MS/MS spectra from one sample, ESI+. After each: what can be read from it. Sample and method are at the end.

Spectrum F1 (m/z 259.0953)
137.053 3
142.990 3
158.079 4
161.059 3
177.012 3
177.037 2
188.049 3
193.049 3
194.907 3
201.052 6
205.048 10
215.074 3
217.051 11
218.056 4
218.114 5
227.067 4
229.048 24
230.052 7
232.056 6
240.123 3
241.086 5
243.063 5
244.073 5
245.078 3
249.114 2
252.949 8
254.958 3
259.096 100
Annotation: The ion is C15H15O4+. Elutes at 338 s.

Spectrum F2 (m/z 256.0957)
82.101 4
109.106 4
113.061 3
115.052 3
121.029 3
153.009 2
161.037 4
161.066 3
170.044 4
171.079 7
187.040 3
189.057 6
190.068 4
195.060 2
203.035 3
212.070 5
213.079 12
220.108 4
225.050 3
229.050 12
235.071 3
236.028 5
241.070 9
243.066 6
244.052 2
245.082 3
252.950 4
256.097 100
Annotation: Best ion formula, uncertain: C15H14NO3+. Elutes at 338 s.

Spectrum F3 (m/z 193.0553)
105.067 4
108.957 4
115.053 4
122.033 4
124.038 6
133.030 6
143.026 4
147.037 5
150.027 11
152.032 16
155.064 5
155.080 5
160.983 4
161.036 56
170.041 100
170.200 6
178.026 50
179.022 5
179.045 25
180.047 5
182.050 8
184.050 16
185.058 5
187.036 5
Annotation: Probably not a sample metabolite as such: iron adduct ion, FeC9H15N+. Elutes at 332 s.

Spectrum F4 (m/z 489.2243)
186.144 1
229.087 2 C14H13O3+
242.117 1
251.067 3 C14H12NaO3+
259.094 2
263.061 1
263.175 1
264.100 6
265.103 1
272.050 1
282.106 2
328.239 1
329.183 1
373.178 6
374.178 1
396.265 1
401.247 9
402.249 2
414.277 1
417.237 1 C26H34NaO3+ (C2O3 lost)
419.252 1
427.223 1 C27H32NaO3+ (CH2O3 lost)
445.235 14 C27H34NaO4+ (CO2 lost)
446.239 4
469.249 1
486.282 1
486.321 1
489.225 100 C28H34NaO6+ (precursor)
Annotation: C28H34NaO6+; most likely C28H34O6 as [M+Na]+. No structure assigned. Elutes at 338 s.

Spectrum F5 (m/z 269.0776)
109.091 9
135.081 8 C9H11O+ (C5H3NaO3 lost)
142.066 10
155.084 13
158.067 8
171.048 11
185.060 7 C12H9O2+ (C2H5NaO2 lost)
201.055 7 C12H9O3+ (C2H5NaO lost)
202.871 8
211.073 11 C12H12NaO2+ (C2H2O2 lost)
213.053 20
218.026 7
220.854 16
229.035 7
229.083 60
230.086 16
233.051 11
236.067 10
237.119 11
241.069 8
251.066 100 C14H12NaO3+ (H2O lost)
258.078 9
259.074 19
260.078 10
263.089 10
266.071 24
267.032 10
269.078 37 C14H14NaO4+ (precursor)
Annotation: Best ion formula, uncertain: C14H14NaO4+. This scan alone may not settle the call. Elutes at 325 s.

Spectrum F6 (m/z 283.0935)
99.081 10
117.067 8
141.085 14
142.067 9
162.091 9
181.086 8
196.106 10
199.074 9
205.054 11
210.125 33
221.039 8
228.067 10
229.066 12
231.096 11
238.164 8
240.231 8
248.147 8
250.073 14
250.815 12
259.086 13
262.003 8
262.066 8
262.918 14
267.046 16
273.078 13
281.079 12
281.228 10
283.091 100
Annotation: The ion is C15H16NaO4+. This ion alone may not settle the call. Elutes at 321 s.

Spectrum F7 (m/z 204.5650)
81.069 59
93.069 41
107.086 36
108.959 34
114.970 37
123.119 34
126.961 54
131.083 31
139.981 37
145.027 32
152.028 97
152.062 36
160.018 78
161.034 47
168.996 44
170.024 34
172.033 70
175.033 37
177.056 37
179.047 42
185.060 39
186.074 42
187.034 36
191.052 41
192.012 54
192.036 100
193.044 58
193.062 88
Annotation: No formula scored well. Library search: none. Elutes at 335 s.

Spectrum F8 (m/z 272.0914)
88.074 5
94.076 3
106.083 4
135.061 2
137.060 2 C8H9O2+ (C7H5NO2 lost)
156.085 2
157.011 2
168.046 3
176.025 2
184.968 4
189.128 3
196.038 2
197.136 2
200.063 3
201.087 3
214.041 3
228.068 4
229.073 4
240.060 3
240.230 3
244.060 3 C13H10NO4+ (C2H4 lost)
244.098 2 C14H14NO3+ (CO lost)
244.946 2
256.268 4
257.069 43
258.074 5
259.063 3
272.090 100 C15H14NO4+ (precursor)
Annotation: Best ion formula, uncertain: C15H14NO4+. Elutes at 316 s.

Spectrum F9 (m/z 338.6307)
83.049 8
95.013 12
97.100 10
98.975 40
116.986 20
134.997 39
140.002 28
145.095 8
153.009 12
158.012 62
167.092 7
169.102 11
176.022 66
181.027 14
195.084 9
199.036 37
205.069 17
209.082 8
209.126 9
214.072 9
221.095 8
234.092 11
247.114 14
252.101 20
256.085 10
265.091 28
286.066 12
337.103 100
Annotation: Low-mass fragments fit 97.100 C7H13+, 95.013 C5H3O2+. No formula scored well. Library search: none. Elutes at 333 s.

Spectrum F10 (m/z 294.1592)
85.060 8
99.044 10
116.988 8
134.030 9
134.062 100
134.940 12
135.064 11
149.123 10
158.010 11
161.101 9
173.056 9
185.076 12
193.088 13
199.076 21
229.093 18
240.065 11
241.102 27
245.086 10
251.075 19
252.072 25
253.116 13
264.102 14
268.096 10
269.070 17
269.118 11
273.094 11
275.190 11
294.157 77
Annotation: Best ion formula, uncertain: C18H20N3O+. This scan alone may not settle the call. Much of the strong signal is not assigned to this ion. Elutes at 317 s.

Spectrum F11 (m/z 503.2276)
127.988 10
157.072 10
161.064 24
171.115 10
187.072 10
193.101 10 C15H13+
202.087 10
211.151 12
217.127 11
229.089 15
297.177 11
298.830 9
343.184 11
343.226 100 C22H31O3+ (C5H4O6 lost)
344.227 21
351.161 17
359.168 17 C17H27O8+ (C10H8O lost)
361.178 10 C24H25O3+ (C3H10O6 lost)
381.133 11
383.182 12 C23H27O5+ (C4H8O4 lost)
441.171 11
441.230 26 C26H33O6+ (CH2O3 lost)
459.262 21
467.209 12 C27H31O7+ (2 H2O lost)
483.327 12
485.327 9
501.208 10
503.232 29
Annotation: Best ion formula, uncertain: C27H35O9+. This scan alone may not settle the call. Elutes at 316 s.
Possible structures for C27H34O9 [M+H]+ (probability): 7% Cyclocalamin, COC(=O)CC1OC(C)(C)C2C(=O)C(O)C3(C)C(CCC4(C)C(c5ccoc5)OC(=O)C5OC543)C12C | 4% Isocyclocalamin, COC(=O)CC1OC(C)(C)C2C(O)C(=O)C3(C)C(CCC4(C)C(c5ccoc5)OC(=O)C5OC543)C12C | 89% other

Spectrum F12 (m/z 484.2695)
119.086 14 C9H11+
169.097 12
205.102 36
221.132 25 C17H17+
235.150 14
261.163 38 C20H21+
262.172 13
271.144 11
273.167 12 C14H25O5+
275.177 23 C21H23+
279.174 34 C20H23O+
287.180 12 C22H23+ (C6H15NO6 lost)
301.193 12 C23H25+ (C5H13NO6 lost)
303.208 11 C23H27+ (C5H11NO6 lost)
341.231 13 C19H33O5+ (C9H5NO lost)
359.235 66 C26H31O+ (C2H7NO5 lost)
360.241 13
361.262 12
377.246 90 C26H33O2+ (C2H5NO4 lost)
378.247 15
403.229 42 C27H31O3+ (CH7NO3 lost)
405.244 34 C27H33O3+ (CH5NO3 lost)
413.267 11 C26H37O4+ (C2HNO2 lost)
421.243 35
422.239 12
467.243 100 C28H35O6+ (NH3 lost)
468.244 35
484.269 69 C28H38NO6+ (precursor)
Annotation: Best ion formula, uncertain: C28H38NO6+. Elutes at 339 s.

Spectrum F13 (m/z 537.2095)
133.066 2
145.030 2
161.064 3
161.858 2
168.078 2
177.053 38
178.055 3
205.046 5 C9H10NaO4+
207.058 3
219.101 5 C13H15O3+
220.110 5
222.114 3
229.081 2 C12H14NaO3+
254.082 5
277.004 2
283.093 3 C15H16NaO4+
285.984 2
302.167 2
324.124 3
330.137 3
395.152 3
477.187 4 C26H30NaO7+ (C2H4O2 lost)
479.068 2
517.229 3
518.275 2
534.407 3
535.190 4
537.211 100 C28H34NaO9+ (precursor)
Annotation: Best ion formula, uncertain: C28H34NaO9+. Elutes at 320 s.

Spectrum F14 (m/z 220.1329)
81.069 3
106.066 5 C7H8N+ (C6H10O2 lost)
107.082 5
109.102 7 C8H13+ (C5H5NO2 lost)
117.063 4
119.082 5
120.059 4
135.067 20
136.071 3
145.104 4
146.099 3
149.135 5
151.985 3
152.015 3
152.070 100 C8H10NO2+ (C5H8 lost)
153.071 6
156.058 3
163.111 6 C11H15O+ (C2H3NO lost)
177.166 7
180.959 3
188.071 3
189.178 3
198.072 3
200.925 4
201.164 26
202.168 8
203.132 3
203.178 14
Annotation: C13H18NO2+; most likely C13H17NO2 as [M+H]+. No structure assigned. Elutes at 335 s.
Possible structures for C13H17NO2 [M+H]+ (probability): 6% CC(C)=CCOc1ccc(C(C)=NO)cc1 | 4% (NE)-N-[1-(4-cyclopentyloxyphenyl)ethylidene]hydroxylamine, CC(=NO)c1ccc(OC2CCCC2)cc1 | 90% other

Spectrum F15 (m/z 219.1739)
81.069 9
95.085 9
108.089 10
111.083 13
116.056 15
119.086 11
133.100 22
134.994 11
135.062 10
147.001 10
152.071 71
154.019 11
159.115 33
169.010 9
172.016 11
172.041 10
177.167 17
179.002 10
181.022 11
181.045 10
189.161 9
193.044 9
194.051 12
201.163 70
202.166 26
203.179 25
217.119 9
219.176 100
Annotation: Mass differences fit H2O to 201.163. No formula scored well. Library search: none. Elutes at 334 s.

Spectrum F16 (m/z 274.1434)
129.066 4
147.116 3
155.083 2
161.026 4
165.075 4
168.057 3
184.066 4
185.064 3
189.058 2
198.070 3
202.081 3
203.027 3
211.077 5
213.051 14
214.062 5
229.085 100 C14H13O3+ (C2H7N lost)
230.089 13
233.079 2
237.025 3
237.178 3
243.058 2
257.071 3
264.064 2
265.020 3
265.065 3
272.083 4
272.128 5
274.143 4 C16H20NO3+ (precursor)
Annotation: Best ion formula, uncertain: C16H20NO3+. This scan alone may not settle the call. Elutes at 326 s.

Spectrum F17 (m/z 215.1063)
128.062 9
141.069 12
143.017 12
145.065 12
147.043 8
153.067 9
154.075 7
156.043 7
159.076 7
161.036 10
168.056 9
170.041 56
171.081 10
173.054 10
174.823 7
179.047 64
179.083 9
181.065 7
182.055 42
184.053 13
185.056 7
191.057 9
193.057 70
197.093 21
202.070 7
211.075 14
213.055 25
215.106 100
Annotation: The ion is C14H15O2+. This scan alone may not settle the call. Much of the strong signal is not assigned to this ion. Elutes at 322 s.

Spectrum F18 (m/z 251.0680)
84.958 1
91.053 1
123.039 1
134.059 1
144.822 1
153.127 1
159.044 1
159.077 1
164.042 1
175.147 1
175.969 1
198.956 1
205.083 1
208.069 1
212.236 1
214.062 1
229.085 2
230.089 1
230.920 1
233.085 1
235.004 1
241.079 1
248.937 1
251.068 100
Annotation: Best ion formula, uncertain: C14H12NaO3+. This scan alone may not settle the call. Elutes at 322 s.

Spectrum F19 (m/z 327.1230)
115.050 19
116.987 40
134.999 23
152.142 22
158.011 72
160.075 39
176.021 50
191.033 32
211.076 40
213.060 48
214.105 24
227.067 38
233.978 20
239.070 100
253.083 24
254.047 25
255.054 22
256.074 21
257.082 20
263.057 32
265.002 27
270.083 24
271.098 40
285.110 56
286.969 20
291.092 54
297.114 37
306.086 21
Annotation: Best ion formula, uncertain: C19H19O5+. Much of the strong signal is not assigned to this ion. Elutes at 333 s.

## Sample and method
Organism: Citrus sinensis
MS platform: maXis 4G
Preparation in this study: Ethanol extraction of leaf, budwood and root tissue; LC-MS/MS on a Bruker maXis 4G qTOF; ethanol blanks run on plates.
Strain: Valencia scion
Extract: ethanol
Disease rating: 5
Setting: orchard grove
Genotype: rootstock Swingle
Health: Sick
Material: Roots
Project: UCR citrus survivor study orchard samples 2016 2017
MassIVE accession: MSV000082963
